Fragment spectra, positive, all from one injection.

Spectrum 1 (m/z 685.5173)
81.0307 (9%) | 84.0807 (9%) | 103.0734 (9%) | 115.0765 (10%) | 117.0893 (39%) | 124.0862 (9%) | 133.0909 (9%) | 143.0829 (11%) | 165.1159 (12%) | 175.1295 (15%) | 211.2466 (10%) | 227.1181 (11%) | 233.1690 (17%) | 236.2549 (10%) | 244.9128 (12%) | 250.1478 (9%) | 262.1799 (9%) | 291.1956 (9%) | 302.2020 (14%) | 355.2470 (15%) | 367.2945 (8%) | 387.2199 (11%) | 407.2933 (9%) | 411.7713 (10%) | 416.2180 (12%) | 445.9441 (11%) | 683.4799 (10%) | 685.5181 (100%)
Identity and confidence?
Small ions: 115.0765 C6H11O2+, 84.0807 C5H10N+. No formula scored well. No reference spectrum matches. Elutes at 8.9 min.

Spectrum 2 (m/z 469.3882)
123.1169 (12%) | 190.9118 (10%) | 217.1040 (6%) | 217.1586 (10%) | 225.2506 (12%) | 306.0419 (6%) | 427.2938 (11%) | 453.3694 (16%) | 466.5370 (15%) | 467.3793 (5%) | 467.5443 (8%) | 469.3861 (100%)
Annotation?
Tentative composition C26H54NaO5+. This ion alone may not settle the call. Elutes at 8.3 min.

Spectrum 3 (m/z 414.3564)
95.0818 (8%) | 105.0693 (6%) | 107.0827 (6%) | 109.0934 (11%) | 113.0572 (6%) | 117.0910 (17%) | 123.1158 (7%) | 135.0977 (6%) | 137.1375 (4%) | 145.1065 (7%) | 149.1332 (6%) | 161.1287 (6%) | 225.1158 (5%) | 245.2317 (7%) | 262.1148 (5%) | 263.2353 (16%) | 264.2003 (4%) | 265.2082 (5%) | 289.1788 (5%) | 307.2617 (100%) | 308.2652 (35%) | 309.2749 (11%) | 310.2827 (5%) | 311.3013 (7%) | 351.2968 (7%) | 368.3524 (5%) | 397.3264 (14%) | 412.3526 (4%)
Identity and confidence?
Tentative composition C24H48NO4+. Much of the strong signal is not assigned to this ion. Elutes at 8.1 min.

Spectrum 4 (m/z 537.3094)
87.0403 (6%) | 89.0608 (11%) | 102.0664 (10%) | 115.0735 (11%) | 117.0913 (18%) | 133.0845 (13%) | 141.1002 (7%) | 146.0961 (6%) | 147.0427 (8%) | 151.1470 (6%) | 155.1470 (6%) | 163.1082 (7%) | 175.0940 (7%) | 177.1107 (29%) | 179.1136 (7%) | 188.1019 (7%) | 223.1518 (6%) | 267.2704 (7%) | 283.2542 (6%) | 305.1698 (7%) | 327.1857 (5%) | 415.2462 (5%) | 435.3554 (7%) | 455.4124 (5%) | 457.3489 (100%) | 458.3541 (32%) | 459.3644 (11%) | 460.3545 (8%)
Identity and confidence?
Tentatively CCCCCCCCCCCCCCOCCOCCOCCOCCOCCOS(=O)(=O)O or a related isomer (C24H50O9S, [M+Na]+). This scan alone may not settle the call. Estimated probability 0.58. Elutes at 6.8 min.
Ranked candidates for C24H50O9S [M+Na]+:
58% CCCCCCCCCCCCCCOCCOCCOCCOCCOCCOS(=O)(=O)O
42% something else
Peak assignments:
89.0608 = C4H9O2+
117.0913 = C6H13O2+
151.1470 = C11H19+
177.1107 = C8H17O4+
223.1518 = C14H23S+
327.1857 = C14H31O6S+
457.3489 = C24H50NaO6+ loss of SO3

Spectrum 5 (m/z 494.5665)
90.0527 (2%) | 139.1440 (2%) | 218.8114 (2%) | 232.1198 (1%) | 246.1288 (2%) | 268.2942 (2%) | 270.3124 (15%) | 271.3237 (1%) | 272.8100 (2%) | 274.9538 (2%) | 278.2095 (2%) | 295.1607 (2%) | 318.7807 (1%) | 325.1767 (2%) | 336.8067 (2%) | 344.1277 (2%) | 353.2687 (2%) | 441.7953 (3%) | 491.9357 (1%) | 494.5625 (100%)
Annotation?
Tentative composition C34H72N+. Elutes at 9.5 min.

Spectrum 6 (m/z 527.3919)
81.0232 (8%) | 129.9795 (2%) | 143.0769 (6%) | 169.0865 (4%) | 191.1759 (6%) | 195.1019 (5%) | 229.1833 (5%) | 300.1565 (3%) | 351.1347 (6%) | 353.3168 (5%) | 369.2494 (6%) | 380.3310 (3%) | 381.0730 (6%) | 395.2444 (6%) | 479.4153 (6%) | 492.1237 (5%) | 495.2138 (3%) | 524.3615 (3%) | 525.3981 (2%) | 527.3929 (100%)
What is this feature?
The ion is C28H56NaO7+. This ion alone may not settle the call. Elutes at 8.1 min.

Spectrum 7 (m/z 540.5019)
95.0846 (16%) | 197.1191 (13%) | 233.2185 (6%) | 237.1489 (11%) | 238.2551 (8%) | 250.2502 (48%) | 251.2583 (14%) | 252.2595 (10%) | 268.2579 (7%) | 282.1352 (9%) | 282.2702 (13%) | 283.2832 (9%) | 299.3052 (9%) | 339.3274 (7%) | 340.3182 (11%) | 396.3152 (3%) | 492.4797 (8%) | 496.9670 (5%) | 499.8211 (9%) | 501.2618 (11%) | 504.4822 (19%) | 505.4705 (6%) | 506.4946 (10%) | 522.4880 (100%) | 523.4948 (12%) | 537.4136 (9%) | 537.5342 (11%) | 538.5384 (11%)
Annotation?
Tentative composition C33H66NO4+. This scan alone may not settle the call. Estimated probability 0.73. Elutes at 9.0 min.
Peak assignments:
95.0846 = C7H11+
237.1489 = C14H21O3+
339.3274 = C22H43O2+
340.3182 = C21H42NO2+
492.4797 = C32H62NO2+ loss of CH4O2
522.4880 = C33H64NO3+ loss of H2O

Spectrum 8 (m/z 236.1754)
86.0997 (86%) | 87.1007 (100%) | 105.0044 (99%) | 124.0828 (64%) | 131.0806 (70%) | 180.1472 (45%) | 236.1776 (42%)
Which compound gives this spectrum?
Tentative composition C11H27NO2P+. This scan alone may not settle the call. Elutes at 9.3 min.

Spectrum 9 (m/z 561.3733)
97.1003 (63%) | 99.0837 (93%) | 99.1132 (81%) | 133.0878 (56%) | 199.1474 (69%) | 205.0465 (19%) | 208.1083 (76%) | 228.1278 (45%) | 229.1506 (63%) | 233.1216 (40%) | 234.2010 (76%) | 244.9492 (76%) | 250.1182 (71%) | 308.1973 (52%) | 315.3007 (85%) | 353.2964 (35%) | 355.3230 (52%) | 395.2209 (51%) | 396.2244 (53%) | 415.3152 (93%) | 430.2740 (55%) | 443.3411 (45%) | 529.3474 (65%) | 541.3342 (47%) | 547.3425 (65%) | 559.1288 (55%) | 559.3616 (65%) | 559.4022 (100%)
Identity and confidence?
Neutral losses: CH4O to 529.3474, C6H10O4 to 415.3152. Small ions: 97.1003 C7H13+. No formula scored well. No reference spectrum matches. Elutes at 8.0 min.

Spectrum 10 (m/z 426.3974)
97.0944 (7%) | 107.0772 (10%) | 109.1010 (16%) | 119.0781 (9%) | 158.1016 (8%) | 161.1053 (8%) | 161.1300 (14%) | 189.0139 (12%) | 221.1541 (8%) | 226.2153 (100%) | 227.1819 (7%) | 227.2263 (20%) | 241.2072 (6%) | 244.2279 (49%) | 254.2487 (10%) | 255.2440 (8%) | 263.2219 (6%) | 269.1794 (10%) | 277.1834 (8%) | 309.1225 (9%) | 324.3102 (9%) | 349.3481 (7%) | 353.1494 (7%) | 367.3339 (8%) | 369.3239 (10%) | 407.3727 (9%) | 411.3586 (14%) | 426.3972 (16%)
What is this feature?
Ion C26H52NO3+, likely [M+H]+ of C26H51NO3; structure open. This scan alone may not settle the call. Estimated probability 0.77. Elutes at 8.5 min.
Ranked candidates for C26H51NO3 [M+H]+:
10% 2-(dodecanoylamino)ethyl dodecanoate, CCCCCCCCCCCC(=O)NCCOC(=O)CCCCCCCCCCC
5% CCCCCCCCCCCC(=O)N(CCO)C(=O)CCCCCCCCCCC (in silico)
85% something else
Peak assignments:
109.1010 = C8H13+
221.1541 = C14H21O2+
226.2153 = C14H28NO+
244.2279 = C14H30NO2+ loss of C12H22O
254.2487 = C16H32NO+ loss of C10H20O2
349.3481 = C24H45O+ loss of C2H7NO2
426.3972 = C26H52NO3+ (precursor)

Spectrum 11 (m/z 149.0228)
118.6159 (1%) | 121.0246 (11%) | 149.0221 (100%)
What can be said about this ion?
Tentative composition C8H5O3+. This scan alone may not settle the call. Elutes at 8.2 min.

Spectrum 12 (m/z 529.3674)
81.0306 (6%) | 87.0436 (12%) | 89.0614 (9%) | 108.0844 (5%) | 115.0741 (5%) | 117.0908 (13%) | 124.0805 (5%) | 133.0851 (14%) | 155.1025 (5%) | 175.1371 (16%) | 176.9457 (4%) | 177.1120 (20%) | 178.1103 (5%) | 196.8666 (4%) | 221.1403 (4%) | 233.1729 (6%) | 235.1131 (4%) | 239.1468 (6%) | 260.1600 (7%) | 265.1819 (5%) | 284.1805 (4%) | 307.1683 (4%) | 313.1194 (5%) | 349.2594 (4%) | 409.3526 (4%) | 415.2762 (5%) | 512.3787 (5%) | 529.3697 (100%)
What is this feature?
Tentative composition C27H54NaO8+. This ion alone may not settle the call. Elutes at 7.0 min.

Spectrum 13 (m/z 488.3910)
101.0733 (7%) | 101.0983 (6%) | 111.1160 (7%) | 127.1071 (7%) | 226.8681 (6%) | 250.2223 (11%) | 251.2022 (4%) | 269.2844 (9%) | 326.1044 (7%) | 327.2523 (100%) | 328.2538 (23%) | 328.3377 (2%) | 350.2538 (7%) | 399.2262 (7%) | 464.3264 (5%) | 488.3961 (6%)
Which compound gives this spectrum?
Tentative composition C27H54NO6+. Estimated probability 0.51. Elutes at 8.7 min.
Peak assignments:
111.1160 = C8H15+
251.2022 = C16H27O2+
269.2844 = C18H37O+
327.2523 = C19H35O4+ loss of C8H19NO2
350.2538 = C17H36NO6+ loss of C10H18
488.3961 = C27H54NO6+ (precursor)

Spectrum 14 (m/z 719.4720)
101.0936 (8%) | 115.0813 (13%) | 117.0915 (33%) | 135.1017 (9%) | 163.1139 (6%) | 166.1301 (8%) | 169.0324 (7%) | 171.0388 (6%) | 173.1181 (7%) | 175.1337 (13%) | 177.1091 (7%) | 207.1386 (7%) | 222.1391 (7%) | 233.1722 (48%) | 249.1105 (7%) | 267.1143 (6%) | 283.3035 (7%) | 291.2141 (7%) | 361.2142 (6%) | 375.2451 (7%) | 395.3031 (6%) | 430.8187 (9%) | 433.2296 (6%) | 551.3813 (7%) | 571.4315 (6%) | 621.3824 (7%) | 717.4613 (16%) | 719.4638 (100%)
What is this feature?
Small ions: 171.0388 C6H7N2O4+, 135.1017 C6H15O3+, 117.0915 C6H13O2+. No formula scored well. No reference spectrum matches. Elutes at 8.1 min.

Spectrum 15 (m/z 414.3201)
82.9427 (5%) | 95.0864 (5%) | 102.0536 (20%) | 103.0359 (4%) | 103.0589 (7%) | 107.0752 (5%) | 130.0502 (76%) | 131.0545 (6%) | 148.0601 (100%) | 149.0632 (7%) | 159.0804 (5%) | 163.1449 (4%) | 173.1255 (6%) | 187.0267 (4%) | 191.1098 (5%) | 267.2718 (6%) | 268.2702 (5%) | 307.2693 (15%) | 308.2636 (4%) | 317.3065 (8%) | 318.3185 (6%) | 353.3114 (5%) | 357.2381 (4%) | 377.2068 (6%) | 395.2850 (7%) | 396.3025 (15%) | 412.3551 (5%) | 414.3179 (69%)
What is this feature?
Likely Glu-C18:0, CCCCCCCCCCCCCCCCCC(=O)NC(CCC(=O)O)C(=O)O or a close isomer (C23H43NO5, [M+H]+). Likely class: Carboxylic acids and derivatives. Estimated probability 0.84. Elutes at 7.0 min.
Ranked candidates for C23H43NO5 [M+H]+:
84% Glu-C18:0, CCCCCCCCCCCCCCCCCC(=O)NC(CCC(=O)O)C(=O)O
16% something else
Peak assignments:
95.0864 = C7H11+
130.0502 = C5H8NO3+
148.0601 = C5H10NO4+
159.0804 = C11H11O+
317.3065 = C19H41O3+ loss of C4H3NO2
414.3179 = C23H44NO5+ (precursor)

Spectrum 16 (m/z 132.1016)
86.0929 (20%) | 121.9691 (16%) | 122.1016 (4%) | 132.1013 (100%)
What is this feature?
The ion is C6H14NO2+. Elutes at 9.2 min.

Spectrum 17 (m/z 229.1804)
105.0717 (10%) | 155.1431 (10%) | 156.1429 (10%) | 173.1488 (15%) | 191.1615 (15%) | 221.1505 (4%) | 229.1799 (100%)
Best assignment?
The ion is C13H25O3+. This scan alone may not settle the call. Elutes at 7.5 min.

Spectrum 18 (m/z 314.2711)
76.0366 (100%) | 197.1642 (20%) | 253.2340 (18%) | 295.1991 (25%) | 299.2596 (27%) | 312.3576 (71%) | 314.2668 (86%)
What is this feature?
Tentative composition C18H36NO3+. This scan alone may not settle the call. Elutes at 6.7 min.

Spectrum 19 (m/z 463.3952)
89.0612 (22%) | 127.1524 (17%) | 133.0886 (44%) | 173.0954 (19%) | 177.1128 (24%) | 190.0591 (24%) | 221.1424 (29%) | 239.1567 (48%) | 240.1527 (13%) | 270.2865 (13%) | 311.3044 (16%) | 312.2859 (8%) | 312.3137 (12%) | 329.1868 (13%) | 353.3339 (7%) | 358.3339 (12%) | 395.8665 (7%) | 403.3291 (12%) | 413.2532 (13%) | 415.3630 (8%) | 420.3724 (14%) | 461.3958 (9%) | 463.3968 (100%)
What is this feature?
Tentative composition C26H55O6+. This scan alone may not settle the call. Much of the strong signal is not assigned to this ion. Elutes at 7.9 min.

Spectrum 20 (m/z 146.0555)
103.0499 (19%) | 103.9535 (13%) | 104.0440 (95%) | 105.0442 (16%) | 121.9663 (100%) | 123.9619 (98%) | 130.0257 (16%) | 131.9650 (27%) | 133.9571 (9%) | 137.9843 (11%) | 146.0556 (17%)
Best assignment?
Neutral losses: C2H2O to 104.0440, HNCO to 103.0499. No formula scored well. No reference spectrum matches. Elutes at 8.7 min.

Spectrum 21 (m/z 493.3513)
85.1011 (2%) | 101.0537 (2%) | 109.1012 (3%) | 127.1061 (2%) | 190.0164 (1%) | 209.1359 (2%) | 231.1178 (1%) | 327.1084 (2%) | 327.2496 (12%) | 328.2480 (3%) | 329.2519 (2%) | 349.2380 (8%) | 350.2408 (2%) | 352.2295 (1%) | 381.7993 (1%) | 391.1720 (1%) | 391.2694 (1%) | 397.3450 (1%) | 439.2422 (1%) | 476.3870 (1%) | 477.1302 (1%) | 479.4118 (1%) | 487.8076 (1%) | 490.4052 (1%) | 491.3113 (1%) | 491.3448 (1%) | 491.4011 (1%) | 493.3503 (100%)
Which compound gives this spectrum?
Tentative composition C27H50NaO6+. Elutes at 8.7 min.

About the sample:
Sample origin: Homo sapiens
Acquired on: maXis
Study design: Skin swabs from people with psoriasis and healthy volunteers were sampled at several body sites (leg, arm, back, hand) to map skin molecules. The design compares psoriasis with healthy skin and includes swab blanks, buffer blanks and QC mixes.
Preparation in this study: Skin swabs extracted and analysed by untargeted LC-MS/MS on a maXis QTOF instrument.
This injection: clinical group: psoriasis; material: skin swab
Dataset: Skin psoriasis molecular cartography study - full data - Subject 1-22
